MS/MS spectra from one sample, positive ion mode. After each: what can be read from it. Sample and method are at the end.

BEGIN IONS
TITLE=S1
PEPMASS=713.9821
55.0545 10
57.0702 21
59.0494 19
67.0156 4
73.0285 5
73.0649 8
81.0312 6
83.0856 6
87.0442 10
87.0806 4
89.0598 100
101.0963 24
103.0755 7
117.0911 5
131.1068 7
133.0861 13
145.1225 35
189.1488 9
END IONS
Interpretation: Low-mass fragments fit 89.0598 C4H9O2+, 87.0442 C4H7O2+, 83.0856 C6H11+, 73.0285 C3H5O2+, 59.0494 C3H7O+, 57.0702 C4H9+, 55.0545 C4H7+. Possible markers: 89.0598 (polyethylene glycol unit). Formula: undetermined. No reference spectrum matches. Elutes at 1173 s.

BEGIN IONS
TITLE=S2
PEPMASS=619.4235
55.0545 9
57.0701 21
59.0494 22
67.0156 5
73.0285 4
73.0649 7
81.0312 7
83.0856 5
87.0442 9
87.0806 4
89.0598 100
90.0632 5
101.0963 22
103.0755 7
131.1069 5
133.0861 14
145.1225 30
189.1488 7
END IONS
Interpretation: Low-mass fragments fit 89.0598 C4H9O2+, 87.0442 C4H7O2+, 59.0494 C3H7O+, 57.0701 C4H9+, 55.0545 C4H7+. Possible markers: 89.0598 (polyethylene glycol unit). Ranked ion formulas (unconfirmed): C36H59O8+ (90% of fragment height). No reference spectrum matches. Elutes at 1171 s.

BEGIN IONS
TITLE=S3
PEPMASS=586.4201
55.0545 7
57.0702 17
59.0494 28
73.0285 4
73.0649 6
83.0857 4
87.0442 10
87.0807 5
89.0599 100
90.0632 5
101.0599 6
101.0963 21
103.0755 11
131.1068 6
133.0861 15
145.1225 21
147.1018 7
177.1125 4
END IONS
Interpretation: Low-mass fragments fit 101.0599 C5H9O2+, 89.0599 C4H9O2+, 87.0442 C4H7O2+, 59.0494 C3H7O+, 57.0702 C4H9+, 55.0545 C4H7+. Possible markers: 89.0599 (polyethylene glycol unit). Formula: undetermined. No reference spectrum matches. Elutes at 1174 s.

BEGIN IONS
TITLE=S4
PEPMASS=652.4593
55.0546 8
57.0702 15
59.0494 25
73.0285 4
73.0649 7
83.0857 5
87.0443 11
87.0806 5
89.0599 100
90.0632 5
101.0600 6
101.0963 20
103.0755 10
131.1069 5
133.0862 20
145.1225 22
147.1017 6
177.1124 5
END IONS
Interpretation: Low-mass fragments fit 133.0862 C6H13O3+, 103.0755 C5H11O2+, 101.0963 C6H13O+, 101.0600 C5H9O2+, 89.0599 C4H9O2+, 87.0443 C4H7O2+, 59.0494 C3H7O+, 57.0702 C4H9+, 55.0546 C4H7+. Possible markers: 133.0862 (polyethylene glycol unit), 89.0599 (polyethylene glycol unit). Formula: undetermined. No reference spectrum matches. Elutes at 1165 s.

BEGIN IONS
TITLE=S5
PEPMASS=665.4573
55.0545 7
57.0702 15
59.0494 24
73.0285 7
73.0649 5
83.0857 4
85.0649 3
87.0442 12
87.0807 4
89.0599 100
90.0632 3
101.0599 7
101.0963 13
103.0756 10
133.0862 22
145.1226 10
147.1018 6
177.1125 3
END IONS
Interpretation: Low-mass fragments fit 145.1226 C8H17O2+, 103.0756 C5H11O2+, 101.0963 C6H13O+, 101.0599 C5H9O2+, 89.0599 C4H9O2+, 87.0442 C4H7O2+, 73.0285 C3H5O2+, 59.0494 C3H7O+, 57.0702 C4H9+, 55.0545 C4H7+. Possible markers: 89.0599 (polyethylene glycol unit). Formula: undetermined. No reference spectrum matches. Elutes at 1161 s.

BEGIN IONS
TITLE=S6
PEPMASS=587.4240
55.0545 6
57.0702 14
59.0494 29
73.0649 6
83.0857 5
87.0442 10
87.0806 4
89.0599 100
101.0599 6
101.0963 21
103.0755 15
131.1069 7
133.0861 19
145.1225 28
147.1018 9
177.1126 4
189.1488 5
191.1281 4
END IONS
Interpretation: Low-mass fragments fit 101.0963 C6H13O+, 101.0599 C5H9O2+, 89.0599 C4H9O2+, 87.0442 C4H7O2+, 59.0494 C3H7O+, 57.0702 C4H9+, 55.0545 C4H7+. Possible markers: 89.0599 (polyethylene glycol unit). Formula: undetermined. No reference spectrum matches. Elutes at 1161 s.

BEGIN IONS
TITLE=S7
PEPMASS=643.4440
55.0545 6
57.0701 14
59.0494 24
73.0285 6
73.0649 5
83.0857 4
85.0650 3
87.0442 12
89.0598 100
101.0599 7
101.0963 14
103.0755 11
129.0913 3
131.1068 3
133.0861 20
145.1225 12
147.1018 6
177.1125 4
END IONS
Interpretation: Low-mass fragments fit 101.0963 C6H13O+, 101.0599 C5H9O2+, 89.0598 C4H9O2+, 87.0442 C4H7O2+, 73.0285 C3H5O2+, 59.0494 C3H7O+, 57.0701 C4H9+, 55.0545 C4H7+. Possible markers: 89.0598 (polyethylene glycol unit). Ranked ion formulas (unconfirmed): C35H63O10+ (100% of fragment height). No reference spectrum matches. Elutes at 1164 s.

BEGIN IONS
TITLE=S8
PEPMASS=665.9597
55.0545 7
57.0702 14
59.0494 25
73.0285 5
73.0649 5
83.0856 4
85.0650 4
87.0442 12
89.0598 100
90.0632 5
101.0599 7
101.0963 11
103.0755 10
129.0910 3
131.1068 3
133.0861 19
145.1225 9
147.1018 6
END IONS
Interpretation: Low-mass fragments fit 101.0599 C5H9O2+, 89.0598 C4H9O2+, 87.0442 C4H7O2+, 73.0285 C3H5O2+, 59.0494 C3H7O+, 57.0702 C4H9+, 55.0545 C4H7+. Possible markers: 89.0598 (polyethylene glycol unit). Formula: undetermined. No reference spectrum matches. Elutes at 1164 s.

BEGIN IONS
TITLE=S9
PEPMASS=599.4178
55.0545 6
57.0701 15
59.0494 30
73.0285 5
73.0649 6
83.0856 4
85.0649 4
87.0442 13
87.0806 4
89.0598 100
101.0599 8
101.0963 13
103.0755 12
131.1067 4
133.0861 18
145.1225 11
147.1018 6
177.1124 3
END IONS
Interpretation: Low-mass fragments fit 89.0598 C4H9O2+, 87.0442 C4H7O2+, 73.0285 C3H5O2+, 59.0494 C3H7O+, 57.0701 C4H9+, 55.0545 C4H7+. Possible markers: 89.0598 (polyethylene glycol unit). Ranked ion formulas (unconfirmed): C33H59O9+ (97% of fragment height). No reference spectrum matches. Elutes at 1170 s.

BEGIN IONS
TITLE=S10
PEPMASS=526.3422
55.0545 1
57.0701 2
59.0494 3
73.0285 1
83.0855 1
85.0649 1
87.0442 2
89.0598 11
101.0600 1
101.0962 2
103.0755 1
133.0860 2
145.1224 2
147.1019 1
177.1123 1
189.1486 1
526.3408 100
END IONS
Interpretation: Low-mass fragments fit 147.1019 C7H15O3+, 101.0600 C5H9O2+, 89.0598 C4H9O2+, 87.0442 C4H7O2+, 73.0285 C3H5O2+, 59.0494 C3H7O+, 57.0701 C4H9+, 55.0545 C4H7+. Possible markers: 89.0598 (polyethylene glycol unit). Ranked ion formulas (unconfirmed): C25H54NO6P2+ (100% of fragment height). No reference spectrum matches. Elutes at 1168 s.

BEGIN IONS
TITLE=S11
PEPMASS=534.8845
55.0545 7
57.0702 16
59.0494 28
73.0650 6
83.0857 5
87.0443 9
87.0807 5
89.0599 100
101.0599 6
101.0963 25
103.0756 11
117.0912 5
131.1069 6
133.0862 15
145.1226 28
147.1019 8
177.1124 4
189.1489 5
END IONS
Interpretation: Low-mass fragments fit 147.1019 C7H15O3+, 145.1226 C8H17O2+, 133.0862 C6H13O3+, 103.0756 C5H11O2+, 101.0963 C6H13O+, 101.0599 C5H9O2+, 89.0599 C4H9O2+, 87.0807 C5H11O+, 87.0443 C4H7O2+, 83.0857 C6H11+, 73.0650 C4H9O+, 59.0494 C3H7O+, 57.0702 C4H9+, 55.0545 C4H7+. Possible markers: 133.0862 (polyethylene glycol unit), 89.0599 (polyethylene glycol unit). Formula: undetermined. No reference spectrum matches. Elutes at 1165 s.

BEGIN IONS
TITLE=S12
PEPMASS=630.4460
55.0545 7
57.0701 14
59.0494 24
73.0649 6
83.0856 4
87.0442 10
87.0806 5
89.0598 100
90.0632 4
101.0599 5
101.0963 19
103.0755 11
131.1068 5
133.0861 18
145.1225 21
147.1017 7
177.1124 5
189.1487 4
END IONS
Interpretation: Low-mass fragments fit 101.0599 C5H9O2+, 89.0598 C4H9O2+, 87.0442 C4H7O2+, 59.0494 C3H7O+, 57.0701 C4H9+, 55.0545 C4H7+. Possible markers: 89.0598 (polyethylene glycol unit). Formula: undetermined. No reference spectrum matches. Elutes at 1169 s.

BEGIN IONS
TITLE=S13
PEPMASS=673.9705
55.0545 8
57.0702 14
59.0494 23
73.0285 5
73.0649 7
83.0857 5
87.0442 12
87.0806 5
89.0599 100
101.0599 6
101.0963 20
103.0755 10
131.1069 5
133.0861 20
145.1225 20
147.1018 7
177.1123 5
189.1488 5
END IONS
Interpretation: Low-mass fragments fit 131.1069 C7H15O2+, 101.0963 C6H13O+, 101.0599 C5H9O2+, 89.0599 C4H9O2+, 87.0442 C4H7O2+, 59.0494 C3H7O+, 57.0702 C4H9+, 55.0545 C4H7+. Possible markers: 89.0599 (polyethylene glycol unit). Formula: undetermined. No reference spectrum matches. Elutes at 1162 s.

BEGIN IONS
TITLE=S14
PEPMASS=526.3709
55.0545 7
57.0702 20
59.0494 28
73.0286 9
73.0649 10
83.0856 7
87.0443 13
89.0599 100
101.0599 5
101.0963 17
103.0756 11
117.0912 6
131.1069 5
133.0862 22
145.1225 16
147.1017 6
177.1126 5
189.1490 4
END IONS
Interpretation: Low-mass fragments fit 117.0912 C6H13O2+, 103.0756 C5H11O2+, 101.0599 C5H9O2+, 89.0599 C4H9O2+, 87.0443 C4H7O2+, 83.0856 C6H11+, 73.0286 C3H5O2+, 59.0494 C3H7O+, 57.0702 C4H9+, 55.0545 C4H7+. Possible markers: 89.0599 (polyethylene glycol unit). Ranked ion formulas (unconfirmed): C27H53NNaO7+ (100% of fragment height). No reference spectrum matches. Elutes at 1164 s.

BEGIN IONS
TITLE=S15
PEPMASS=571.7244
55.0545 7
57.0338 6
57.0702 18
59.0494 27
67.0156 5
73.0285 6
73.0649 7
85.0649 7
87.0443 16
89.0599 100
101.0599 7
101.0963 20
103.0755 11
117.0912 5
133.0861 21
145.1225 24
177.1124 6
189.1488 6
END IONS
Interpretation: Low-mass fragments fit 101.0963 C6H13O+, 101.0599 C5H9O2+, 89.0599 C4H9O2+, 87.0443 C4H7O2+, 73.0285 C3H5O2+, 59.0494 C3H7O+, 57.0702 C4H9+, 57.0338 C3H5O+, 55.0545 C4H7+. Possible markers: 89.0599 (polyethylene glycol unit). Formula: undetermined. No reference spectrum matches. Elutes at 1162 s.

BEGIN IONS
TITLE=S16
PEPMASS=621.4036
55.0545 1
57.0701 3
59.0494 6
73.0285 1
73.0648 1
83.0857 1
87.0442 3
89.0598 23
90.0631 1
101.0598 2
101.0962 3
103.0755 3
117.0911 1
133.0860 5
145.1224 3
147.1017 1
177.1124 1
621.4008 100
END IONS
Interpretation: Low-mass fragments fit 89.0598 C4H9O2+, 87.0442 C4H7O2+, 73.0285 C3H5O2+, 59.0494 C3H7O+, 57.0701 C4H9+, 55.0545 C4H7+. Possible markers: 89.0598 (polyethylene glycol unit). Formula: undetermined. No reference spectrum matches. Elutes at 1168 s.

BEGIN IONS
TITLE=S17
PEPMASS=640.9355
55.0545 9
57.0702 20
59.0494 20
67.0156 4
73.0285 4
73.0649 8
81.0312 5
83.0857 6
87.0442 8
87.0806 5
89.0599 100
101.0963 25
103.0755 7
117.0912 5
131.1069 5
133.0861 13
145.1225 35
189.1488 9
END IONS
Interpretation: Low-mass fragments fit 131.1069 C7H15O2+, 101.0963 C6H13O+, 89.0599 C4H9O2+, 87.0442 C4H7O2+, 83.0857 C6H11+, 59.0494 C3H7O+, 57.0702 C4H9+, 55.0545 C4H7+. Possible markers: 89.0599 (polyethylene glycol unit). Formula: undetermined. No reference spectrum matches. Elutes at 1167 s.

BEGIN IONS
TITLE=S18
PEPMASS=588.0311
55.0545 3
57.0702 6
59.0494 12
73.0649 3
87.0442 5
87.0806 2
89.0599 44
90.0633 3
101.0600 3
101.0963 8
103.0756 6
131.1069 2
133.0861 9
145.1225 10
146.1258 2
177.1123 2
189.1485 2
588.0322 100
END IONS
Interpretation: Ranked ion formulas (unconfirmed): C17H18NO22+ (90% of fragment height). Under C17H18NO22+: peaks explained: 103.0756 C5H11O2+, 101.0600 C5H9O2+, 89.0599 C4H9O2+, 87.0806 C5H11O+, 87.0442 C4H7O2+, 73.0649 C4H9O+, 59.0494 C3H7O+, 57.0702 C4H9+, 55.0545 C4H7+. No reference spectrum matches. Elutes at 1163 s.

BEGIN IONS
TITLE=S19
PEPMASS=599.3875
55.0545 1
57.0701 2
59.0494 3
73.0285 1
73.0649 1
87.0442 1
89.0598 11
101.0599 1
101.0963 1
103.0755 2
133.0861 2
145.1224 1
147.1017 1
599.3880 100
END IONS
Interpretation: Low-mass fragments fit 103.0755 C5H11O2+, 101.0599 C5H9O2+, 89.0598 C4H9O2+, 87.0442 C4H7O2+, 73.0285 C3H5O2+, 59.0494 C3H7O+, 57.0701 C4H9+, 55.0545 C4H7+. Possible markers: 89.0598 (polyethylene glycol unit). Ranked ion formulas (unconfirmed): C31H55N2O9+ (100% of fragment height). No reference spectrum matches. Elutes at 1173 s.

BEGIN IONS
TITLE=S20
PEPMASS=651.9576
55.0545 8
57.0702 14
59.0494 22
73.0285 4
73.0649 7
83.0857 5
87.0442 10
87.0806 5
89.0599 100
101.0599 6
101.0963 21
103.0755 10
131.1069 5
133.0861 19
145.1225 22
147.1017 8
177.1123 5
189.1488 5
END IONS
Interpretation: Low-mass fragments fit 101.0963 C6H13O+, 101.0599 C5H9O2+, 89.0599 C4H9O2+, 87.0442 C4H7O2+, 73.0649 C4H9O+, 59.0494 C3H7O+, 57.0702 C4H9+, 55.0545 C4H7+. Possible markers: 89.0599 (polyethylene glycol unit). Formula: undetermined. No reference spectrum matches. Elutes at 1164 s.

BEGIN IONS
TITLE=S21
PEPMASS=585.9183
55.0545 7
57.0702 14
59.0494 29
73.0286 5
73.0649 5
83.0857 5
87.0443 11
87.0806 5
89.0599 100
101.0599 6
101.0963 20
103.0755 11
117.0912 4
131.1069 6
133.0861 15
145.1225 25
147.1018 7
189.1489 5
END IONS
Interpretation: Low-mass fragments fit 101.0963 C6H13O+, 89.0599 C4H9O2+, 87.0443 C4H7O2+, 59.0494 C3H7O+, 57.0702 C4H9+, 55.0545 C4H7+. Possible markers: 89.0599 (polyethylene glycol unit). Formula: undetermined. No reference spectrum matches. Elutes at 1172 s.

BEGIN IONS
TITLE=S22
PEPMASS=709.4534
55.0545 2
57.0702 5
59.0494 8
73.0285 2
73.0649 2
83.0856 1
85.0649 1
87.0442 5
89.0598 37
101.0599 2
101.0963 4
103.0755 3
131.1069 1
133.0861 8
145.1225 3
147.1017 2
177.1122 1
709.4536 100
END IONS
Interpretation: Ranked ion formulas (unconfirmed): C39H65O11+ (100% of fragment height). If right, neutral C39H64O11, [M+H]+. Under C39H65O11+: main product ions: 147.1017 C7H15O3+, 145.1225 C8H17O2+, 103.0755 C5H11O2+, 101.0963 C6H13O+, 101.0599 C5H9O2+, 87.0442 C4H7O2+, 73.0649 C4H9O+, 73.0285 C3H5O2+, 59.0494 C3H7O+, 57.0702 C4H9+, 55.0545 C4H7+. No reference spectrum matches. Elutes at 1162 s.

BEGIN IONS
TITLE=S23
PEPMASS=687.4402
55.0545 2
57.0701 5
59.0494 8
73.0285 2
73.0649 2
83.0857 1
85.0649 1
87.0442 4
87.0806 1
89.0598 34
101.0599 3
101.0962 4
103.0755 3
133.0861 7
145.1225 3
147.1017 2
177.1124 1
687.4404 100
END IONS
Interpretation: Low-mass fragments fit 101.0599 C5H9O2+, 89.0598 C4H9O2+, 87.0442 C4H7O2+, 73.0285 C3H5O2+, 59.0494 C3H7O+, 57.0701 C4H9+, 55.0545 C4H7+. Possible markers: 89.0598 (polyethylene glycol unit). Formula: undetermined. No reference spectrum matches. Elutes at 1163 s.

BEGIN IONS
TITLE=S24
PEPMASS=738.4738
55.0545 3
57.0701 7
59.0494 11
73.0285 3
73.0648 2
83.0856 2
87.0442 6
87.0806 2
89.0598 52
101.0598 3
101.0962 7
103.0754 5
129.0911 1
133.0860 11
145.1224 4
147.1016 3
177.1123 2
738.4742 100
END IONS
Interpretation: Low-mass fragments fit 89.0598 C4H9O2+, 87.0442 C4H7O2+, 73.0285 C3H5O2+, 59.0494 C3H7O+, 57.0701 C4H9+, 55.0545 C4H7+. Possible markers: 89.0598 (polyethylene glycol unit). Formula: undetermined. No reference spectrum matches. Elutes at 1171 s.

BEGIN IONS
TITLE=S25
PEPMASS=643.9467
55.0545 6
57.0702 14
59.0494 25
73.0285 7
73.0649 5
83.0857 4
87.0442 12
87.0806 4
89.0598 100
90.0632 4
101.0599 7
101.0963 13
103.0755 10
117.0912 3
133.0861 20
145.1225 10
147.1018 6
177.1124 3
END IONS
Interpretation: Low-mass fragments fit 101.0963 C6H13O+, 101.0599 C5H9O2+, 89.0598 C4H9O2+, 87.0442 C4H7O2+, 73.0285 C3H5O2+, 59.0494 C3H7O+, 57.0702 C4H9+, 55.0545 C4H7+. Possible markers: 89.0598 (polyethylene glycol unit). Formula: undetermined. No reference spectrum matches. Elutes at 1165 s.

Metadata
Instrument: Q Exactive HF
Study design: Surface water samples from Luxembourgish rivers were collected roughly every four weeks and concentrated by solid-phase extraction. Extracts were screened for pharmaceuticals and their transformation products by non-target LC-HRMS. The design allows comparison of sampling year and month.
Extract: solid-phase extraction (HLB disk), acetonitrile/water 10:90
Method: LC-HRMS Q Exactive HF, positive mode
Material: river surface water
Setting: river, Luxembourg monitoring
Project: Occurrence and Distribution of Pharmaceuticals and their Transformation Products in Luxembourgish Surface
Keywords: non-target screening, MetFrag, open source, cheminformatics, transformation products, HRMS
